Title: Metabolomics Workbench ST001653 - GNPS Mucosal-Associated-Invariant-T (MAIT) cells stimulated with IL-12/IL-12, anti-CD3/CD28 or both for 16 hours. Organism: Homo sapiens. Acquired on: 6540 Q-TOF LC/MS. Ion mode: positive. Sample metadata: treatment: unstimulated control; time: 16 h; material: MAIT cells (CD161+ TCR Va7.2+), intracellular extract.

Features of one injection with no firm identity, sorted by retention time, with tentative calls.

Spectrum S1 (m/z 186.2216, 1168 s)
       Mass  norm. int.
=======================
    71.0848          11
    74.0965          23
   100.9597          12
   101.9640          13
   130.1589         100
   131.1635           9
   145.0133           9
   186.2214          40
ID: The ion is C12H28N+. Likely class: Organonitrogen compounds. A better scan would help confirm this.
Peak assignments: m/z 186.2214 C12H28N+ precursor; m/z 130.1589 C8H20N+; m/z 74.0965 C4H12N+; m/z 71.0848 C5H11+

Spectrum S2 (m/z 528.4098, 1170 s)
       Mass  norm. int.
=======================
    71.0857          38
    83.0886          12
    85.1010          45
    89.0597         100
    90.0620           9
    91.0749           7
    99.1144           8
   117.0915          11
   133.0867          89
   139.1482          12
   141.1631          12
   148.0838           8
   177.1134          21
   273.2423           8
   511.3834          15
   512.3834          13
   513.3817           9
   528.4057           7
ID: [M+NH4]+ of C26H54O9; a weak lead is CCCCCCCCCCOCCOCCOCCOCCOCCOCCOCCOCCO or something close to it. Likely class: Organooxygen compounds.
Structure candidates for C26H54O9 [M+NH4]+, most likely first: 67% CCCCCCCCCCOCCOCCOCCOCCOCCOCCOCCOCCO; 33% not listed
Peak assignments: m/z 528.4057 C26H58NO9+ precursor; m/z 511.3834 C26H55O9+; m/z 273.2423 C16H33O3+; m/z 141.1631 C10H21+; m/z 139.1482 C10H19+; m/z 133.0867 C6H13O3+; m/z 117.0915 C6H13O2+; m/z 91.0749 C4H11O2+; m/z 89.0597 C4H9O2+; m/z 85.1010 C6H13+; m/z 71.0857 C5H11+

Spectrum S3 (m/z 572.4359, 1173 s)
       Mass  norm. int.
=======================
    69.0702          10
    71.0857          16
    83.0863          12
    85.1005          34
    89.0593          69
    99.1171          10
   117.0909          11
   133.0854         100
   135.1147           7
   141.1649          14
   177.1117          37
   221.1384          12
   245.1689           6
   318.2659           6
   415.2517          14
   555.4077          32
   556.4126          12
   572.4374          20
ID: [M+NH4]+ of C28H58O10; a weak lead is CCCCCCCCCCOCCOCCOCCOCCOCCOCCOCCOCCOCCO or something close to it. Likely class: Organooxygen compounds.
Structure candidates for C28H58O10 [M+NH4]+, most likely first: 53% CCCCCCCCCCOCCOCCOCCOCCOCCOCCOCCOCCOCCO; 3% CC(C)CCCCCCCOCCOCCOCCOCCOCCOCCOCCOCCOCCO; 44% not listed
Peak assignments: m/z 572.4374 C28H62NO10+ precursor; m/z 555.4077 C28H59O10+; m/z 415.2517 C18H39O10+; m/z 221.1384 C10H21O5+; m/z 177.1117 C8H17O4+; m/z 133.0854 C6H13O3+; m/z 117.0909 C6H13O2+; m/z 99.1171 C7H15+; m/z 89.0593 C4H9O2+; m/z 85.1005 C6H13+; m/z 83.0863 C6H11+; m/z 71.0857 C5H11+; m/z 69.0702 C5H9+

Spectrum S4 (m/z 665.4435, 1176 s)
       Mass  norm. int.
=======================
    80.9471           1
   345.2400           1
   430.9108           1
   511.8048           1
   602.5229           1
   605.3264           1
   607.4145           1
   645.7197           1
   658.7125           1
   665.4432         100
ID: The ion is C32H66NaO12+. This ion alone may not settle the call.

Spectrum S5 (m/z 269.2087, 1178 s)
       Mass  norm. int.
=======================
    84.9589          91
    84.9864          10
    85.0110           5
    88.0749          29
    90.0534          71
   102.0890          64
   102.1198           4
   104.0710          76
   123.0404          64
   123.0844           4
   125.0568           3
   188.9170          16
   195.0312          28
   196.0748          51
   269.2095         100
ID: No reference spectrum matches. No confident formula.

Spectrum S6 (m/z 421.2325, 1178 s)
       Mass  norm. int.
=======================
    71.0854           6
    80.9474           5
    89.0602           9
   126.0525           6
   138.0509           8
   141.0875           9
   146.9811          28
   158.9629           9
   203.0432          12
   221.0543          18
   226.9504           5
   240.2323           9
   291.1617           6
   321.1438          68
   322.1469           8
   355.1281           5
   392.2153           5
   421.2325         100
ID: Tentatively Tri(butoxyethyl)phosphate, CCCCOCCOP(=O)(OCCOCCCC)OCCOCCCC (C18H39O7P, [M+Na]+). Likely class: Organic phosphoric acids and derivatives.
Structure candidates for C18H39O7P [M+Na]+, most likely first: 71% Tri(butoxyethyl)phosphate, CCCCOCCOP(=O)(OCCOCCCC)OCCOCCCC; 29% not listed
Peak assignments: m/z 421.2325 C18H39NaO7P+ precursor; m/z 321.1438 C12H27NaO6P+; m/z 221.0543 C6H15NaO5P+; m/z 203.0432 C6H13NaO4P+; m/z 146.9811 C2H5NaO4P+; m/z 141.0875 C6H14NaO2+; m/z 89.0602 C4H9O2+; m/z 71.0854 C5H11+

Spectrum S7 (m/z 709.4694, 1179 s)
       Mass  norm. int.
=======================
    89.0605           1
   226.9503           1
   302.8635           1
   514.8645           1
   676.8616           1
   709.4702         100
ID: Ion formula probably C34H70NaO13+. This ion alone may not settle the call.

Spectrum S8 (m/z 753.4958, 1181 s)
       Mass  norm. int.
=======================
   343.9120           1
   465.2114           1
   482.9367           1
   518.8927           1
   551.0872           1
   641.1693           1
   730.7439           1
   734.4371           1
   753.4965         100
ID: The ion is C36H74NaO14+. This ion alone may not settle the call.

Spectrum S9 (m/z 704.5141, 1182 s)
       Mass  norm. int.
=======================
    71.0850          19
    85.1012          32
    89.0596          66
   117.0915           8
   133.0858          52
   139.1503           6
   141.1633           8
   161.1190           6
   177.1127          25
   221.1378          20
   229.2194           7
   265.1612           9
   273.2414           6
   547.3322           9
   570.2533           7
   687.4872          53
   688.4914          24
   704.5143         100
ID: Ion C34H74NO13+, likely [M+NH4]+ of C34H70O13; structure open. Likely class: Organooxygen compounds.
Structure candidates for C34H70O13 [M+NH4]+, most likely first: 49% CCCCCCCCCCOCCOCCOCCOCCOCCOCCOCCOCCOCCOCCOCCOCCO; 51% not listed
Peak assignments: m/z 704.5143 C34H74NO13+ precursor; m/z 687.4872 C34H71O13+; m/z 547.3322 C24H51O13+; m/z 273.2414 C16H33O3+; m/z 221.1378 C10H21O5+; m/z 177.1127 C8H17O4+; m/z 141.1633 C10H21+; m/z 133.0858 C6H13O3+; m/z 117.0915 C6H13O2+; m/z 89.0596 C4H9O2+; m/z 85.1012 C6H13+; m/z 71.0850 C5H11+

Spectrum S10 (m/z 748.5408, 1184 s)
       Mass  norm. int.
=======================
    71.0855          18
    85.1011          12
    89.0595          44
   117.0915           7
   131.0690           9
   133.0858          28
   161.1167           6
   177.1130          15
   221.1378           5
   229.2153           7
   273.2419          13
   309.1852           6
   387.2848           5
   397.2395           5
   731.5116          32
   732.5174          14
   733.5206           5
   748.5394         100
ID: [M+NH4]+ of C36H74O14; a weak lead is CCCCCCCCCCOCCOCCOCCOCCOCCOCCOCCOCCOCCOCCOCCOCCOCCO or something close to it.
Structure candidates for C36H74O14 [M+NH4]+, most likely first: 40% CCCCCCCCCCOCCOCCOCCOCCOCCOCCOCCOCCOCCOCCOCCOCCOCCO; 60% not listed
Peak assignments: m/z 748.5394 C36H78NO14+ precursor; m/z 731.5116 C36H75O14+; m/z 309.1852 C21H25O2+; m/z 273.2419 C16H33O3+; m/z 229.2153 C14H29O2+; m/z 221.1378 C10H21O5+; m/z 177.1130 C8H17O4+; m/z 161.1167 C8H17O3+; m/z 133.0858 C6H13O3+; m/z 117.0915 C6H13O2+; m/z 89.0595 C4H9O2+; m/z 85.1011 C6H13+; m/z 71.0855 C5H11+

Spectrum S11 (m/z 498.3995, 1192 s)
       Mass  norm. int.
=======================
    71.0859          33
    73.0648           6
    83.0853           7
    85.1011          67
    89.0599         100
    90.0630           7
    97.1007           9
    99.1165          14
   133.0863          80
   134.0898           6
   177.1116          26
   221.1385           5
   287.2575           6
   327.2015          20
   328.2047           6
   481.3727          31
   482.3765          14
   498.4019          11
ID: [M+NH4]+ of C25H52O8; a weak lead is CCCCCCCCCCCOCCOCCOCCOCCOCCOCCOCCO or something close to it. Likely class: Organooxygen compounds.
Structure candidates for C25H52O8 [M+NH4]+, most likely first: 54% CCCCCCCCCCCOCCOCCOCCOCCOCCOCCOCCO; 46% not listed
Peak assignments: m/z 498.4019 C25H56NO8+ precursor; m/z 481.3727 C25H53O8+; m/z 327.2015 C14H31O8+; m/z 221.1385 C10H21O5+; m/z 177.1116 C8H17O4+; m/z 133.0863 C6H13O3+; m/z 99.1165 C7H15+; m/z 97.1007 C7H13+; m/z 89.0599 C4H9O2+; m/z 85.1011 C6H13+; m/z 83.0853 C6H11+; m/z 73.0648 C4H9O+; m/z 71.0859 C5H11+

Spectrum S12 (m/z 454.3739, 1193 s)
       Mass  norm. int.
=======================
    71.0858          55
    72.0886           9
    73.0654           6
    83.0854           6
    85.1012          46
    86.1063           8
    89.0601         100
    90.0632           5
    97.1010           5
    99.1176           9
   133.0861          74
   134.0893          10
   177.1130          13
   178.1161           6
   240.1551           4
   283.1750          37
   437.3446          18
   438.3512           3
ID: [M+NH4]+ of C23H48O7; a weak lead is CCCCCCCCCCCOCCOCCOCCOCCOCCOCCO or something close to it. Likely class: Organooxygen compounds.
Structure candidates for C23H48O7 [M+NH4]+, most likely first: 64% CCCCCCCCCCCOCCOCCOCCOCCOCCOCCO; 36% not listed
Peak assignments: m/z 437.3446 C23H49O7+; m/z 283.1750 C12H27O7+; m/z 177.1130 C8H17O4+; m/z 133.0861 C6H13O3+; m/z 99.1176 C7H15+; m/z 97.1010 C7H13+; m/z 89.0601 C4H9O2+; m/z 85.1012 C6H13+; m/z 83.0854 C6H11+; m/z 73.0654 C4H9O+; m/z 71.0858 C5H11+

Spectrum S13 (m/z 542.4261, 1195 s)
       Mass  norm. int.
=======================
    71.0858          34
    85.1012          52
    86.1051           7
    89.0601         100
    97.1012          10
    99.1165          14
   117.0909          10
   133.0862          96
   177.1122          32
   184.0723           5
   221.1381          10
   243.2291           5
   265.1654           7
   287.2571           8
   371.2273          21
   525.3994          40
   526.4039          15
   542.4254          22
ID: [M+NH4]+ of C27H56O9; a weak lead is CCCCCCCCCCCOCCOCCOCCOCCOCCOCCOCCOCCO or something close to it. Likely class: Organooxygen compounds.
Structure candidates for C27H56O9 [M+NH4]+, most likely first: 57% CCCCCCCCCCCOCCOCCOCCOCCOCCOCCOCCOCCO; 43% not listed
Peak assignments: m/z 542.4254 C27H60NO9+ precursor; m/z 525.3994 C27H57O9+; m/z 371.2273 C16H35O9+; m/z 287.2571 C17H35O3+; m/z 265.1654 C12H25O6+; m/z 221.1381 C10H21O5+; m/z 177.1122 C8H17O4+; m/z 133.0862 C6H13O3+; m/z 117.0909 C6H13O2+; m/z 99.1165 C7H15+; m/z 97.1012 C7H13+; m/z 89.0601 C4H9O2+; m/z 85.1012 C6H13+; m/z 71.0858 C5H11+

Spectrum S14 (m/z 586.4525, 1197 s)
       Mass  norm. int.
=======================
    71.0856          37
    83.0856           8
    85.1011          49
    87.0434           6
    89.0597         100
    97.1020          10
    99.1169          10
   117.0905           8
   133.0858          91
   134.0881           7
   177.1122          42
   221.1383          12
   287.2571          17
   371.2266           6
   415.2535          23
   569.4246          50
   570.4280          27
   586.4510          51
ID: [M+NH4]+ of C29H60O10; a weak lead is CCCCCCCCCCCOCCOCCOCCOCCOCCOCCOCCOCCOCCO or something close to it.
Structure candidates for C29H60O10 [M+NH4]+, most likely first: 60% CCCCCCCCCCCOCCOCCOCCOCCOCCOCCOCCOCCOCCO; 40% not listed
Peak assignments: m/z 586.4510 C29H64NO10+ precursor; m/z 569.4246 C29H61O10+; m/z 415.2535 C18H39O10+; m/z 371.2266 C16H35O9+; m/z 287.2571 C17H35O3+; m/z 221.1383 C10H21O5+; m/z 177.1122 C8H17O4+; m/z 133.0858 C6H13O3+; m/z 117.0905 C6H13O2+; m/z 99.1169 C7H15+; m/z 97.1020 C7H13+; m/z 89.0597 C4H9O2+; m/z 87.0434 C4H7O2+; m/z 85.1011 C6H13+; m/z 83.0856 C6H11+; m/z 71.0856 C5H11+

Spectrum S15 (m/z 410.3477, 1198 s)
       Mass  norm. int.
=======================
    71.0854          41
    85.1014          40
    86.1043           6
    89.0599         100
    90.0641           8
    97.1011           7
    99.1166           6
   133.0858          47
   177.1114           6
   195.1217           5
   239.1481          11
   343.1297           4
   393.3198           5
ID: [M+NH4]+ of C21H44O6; a weak lead is 2-[2-[2-[2-(2-undecoxyethoxy)ethoxy]ethoxy]ethoxy]ethanol, CCCCCCCCCCCOCCOCCOCCOCCOCCO or something close to it. Likely class: Organooxygen compounds.
Structure candidates for C21H44O6 [M+NH4]+, most likely first: 55% 2-[2-[2-[2-(2-undecoxyethoxy)ethoxy]ethoxy]ethoxy]ethanol, CCCCCCCCCCCOCCOCCOCCOCCOCCO; 6% CC(C)CCCCCCCCOCCOCCOCCOCCOCCO; 5% CCCCCCCC(C)CCOCCOCCOCCOCCOCCO; 5% CCC(C)CCCCCCCOCCOCCOCCOCCOCCO; 29% not listed
Peak assignments: m/z 393.3198 C21H45O6+; m/z 239.1481 C10H23O6+; m/z 195.1217 C8H19O5+; m/z 99.1166 C7H15+; m/z 97.1011 C7H13+; m/z 85.1014 C6H13+; m/z 71.0854 C5H11+

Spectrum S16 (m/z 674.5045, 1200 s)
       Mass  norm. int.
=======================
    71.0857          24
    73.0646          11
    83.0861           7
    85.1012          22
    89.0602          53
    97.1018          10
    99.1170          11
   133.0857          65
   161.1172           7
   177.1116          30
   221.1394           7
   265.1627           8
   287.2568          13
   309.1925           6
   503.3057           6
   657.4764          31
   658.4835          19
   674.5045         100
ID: [M+NH4]+ of C33H68O12; a weak lead is CCCCCCCCCCCOCCOCCOCCOCCOCCOCCOCCOCCOCCOCCOCCO or something close to it.
Structure candidates for C33H68O12 [M+NH4]+, most likely first: 58% CCCCCCCCCCCOCCOCCOCCOCCOCCOCCOCCOCCOCCOCCOCCO; 42% not listed
Peak assignments: m/z 674.5045 C33H72NO12+ precursor; m/z 657.4764 C33H69O12+; m/z 503.3057 C22H47O12+; m/z 287.2568 C17H35O3+; m/z 221.1394 C10H21O5+; m/z 177.1116 C8H17O4+; m/z 161.1172 C8H17O3+; m/z 133.0857 C6H13O3+; m/z 99.1170 C7H15+; m/z 97.1018 C7H13+; m/z 89.0602 C4H9O2+; m/z 85.1012 C6H13+; m/z 83.0861 C6H11+; m/z 73.0646 C4H9O+; m/z 71.0857 C5H11+

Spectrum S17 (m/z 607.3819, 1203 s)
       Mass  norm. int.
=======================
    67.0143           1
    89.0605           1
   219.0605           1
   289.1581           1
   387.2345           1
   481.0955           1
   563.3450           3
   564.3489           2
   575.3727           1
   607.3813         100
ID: Ion formula probably C29H60KO10+. This ion alone may not settle the call.

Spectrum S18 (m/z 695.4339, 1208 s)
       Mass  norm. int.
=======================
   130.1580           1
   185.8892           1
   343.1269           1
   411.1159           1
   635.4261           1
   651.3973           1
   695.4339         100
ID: Ion formula probably C33H68KO12+. This ion alone may not settle the call.

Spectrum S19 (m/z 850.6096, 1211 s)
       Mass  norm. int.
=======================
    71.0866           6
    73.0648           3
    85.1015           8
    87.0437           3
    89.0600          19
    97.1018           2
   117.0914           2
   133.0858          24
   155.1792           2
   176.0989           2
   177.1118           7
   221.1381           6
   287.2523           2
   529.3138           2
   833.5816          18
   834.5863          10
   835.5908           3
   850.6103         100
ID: Ion C41H88NO16+, likely [M+NH4]+ of C41H84O16; structure open.
Structure candidates for C41H84O16 [M+NH4]+, most likely first: 20% CCCCCCCCCCCOCCOCCOCCOCCOCCOCCOCCOCCOCCOCCOCCOCCOCCOCCOCCO; 80% not listed
Peak assignments: m/z 850.6103 C41H88NO16+ precursor; m/z 833.5816 C41H85O16+; m/z 221.1381 C10H21O5+; m/z 177.1118 C8H17O4+; m/z 155.1792 C11H23+; m/z 133.0858 C6H13O3+; m/z 117.0914 C6H13O2+; m/z 97.1018 C7H13+; m/z 89.0600 C4H9O2+; m/z 87.0437 C4H7O2+; m/z 85.1015 C6H13+; m/z 73.0648 C4H9O+

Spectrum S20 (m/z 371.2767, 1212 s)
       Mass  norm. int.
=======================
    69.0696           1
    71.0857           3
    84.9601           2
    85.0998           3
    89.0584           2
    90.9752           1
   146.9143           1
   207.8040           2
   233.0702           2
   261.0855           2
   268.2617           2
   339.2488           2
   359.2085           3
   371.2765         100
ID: Ion formula probably C19H40NaO5+. This ion alone may not settle the call.

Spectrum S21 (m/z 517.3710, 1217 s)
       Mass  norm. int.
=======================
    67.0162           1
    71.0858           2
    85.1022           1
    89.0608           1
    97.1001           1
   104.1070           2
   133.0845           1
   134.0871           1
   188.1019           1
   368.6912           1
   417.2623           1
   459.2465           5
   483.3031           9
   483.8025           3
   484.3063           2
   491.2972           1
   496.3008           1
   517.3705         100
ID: Ion formula probably C26H54NaO8+. This ion alone may not settle the call.

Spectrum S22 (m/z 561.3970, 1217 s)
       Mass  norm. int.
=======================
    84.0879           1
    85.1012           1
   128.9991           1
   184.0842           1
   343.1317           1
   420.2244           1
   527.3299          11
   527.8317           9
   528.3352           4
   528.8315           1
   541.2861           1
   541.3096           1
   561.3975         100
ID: Ion formula probably C28H58NaO9+. This ion alone may not settle the call.

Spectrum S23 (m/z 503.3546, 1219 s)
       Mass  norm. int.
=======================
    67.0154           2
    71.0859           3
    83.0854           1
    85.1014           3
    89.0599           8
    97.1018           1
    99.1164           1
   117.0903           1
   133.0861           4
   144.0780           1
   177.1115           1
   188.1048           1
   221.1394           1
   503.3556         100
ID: Ion formula probably C25H52NaO8+. This ion alone may not settle the call.
Peak assignments: m/z 503.3556 C25H52NaO8+ precursor; m/z 221.1394 C10H21O5+; m/z 177.1115 C8H17O4+; m/z 133.0861 C6H13O3+; m/z 117.0903 C6H13O2+; m/z 99.1164 C7H15+; m/z 97.1018 C7H13+; m/z 89.0599 C4H9O2+; m/z 85.1014 C6H13+; m/z 83.0854 C6H11+; m/z 71.0859 C5H11+; m/z 67.0154 C2H4NaO+

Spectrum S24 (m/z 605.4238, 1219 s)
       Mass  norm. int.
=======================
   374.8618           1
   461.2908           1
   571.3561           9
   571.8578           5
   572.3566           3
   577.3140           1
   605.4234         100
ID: Ion formula probably C30H62NaO10+. This ion alone may not settle the call.

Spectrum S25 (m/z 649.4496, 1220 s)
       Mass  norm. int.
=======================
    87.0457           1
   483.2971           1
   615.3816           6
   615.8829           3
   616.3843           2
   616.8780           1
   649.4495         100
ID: Ion formula probably C32H66NaO11+. This ion alone may not settle the call.
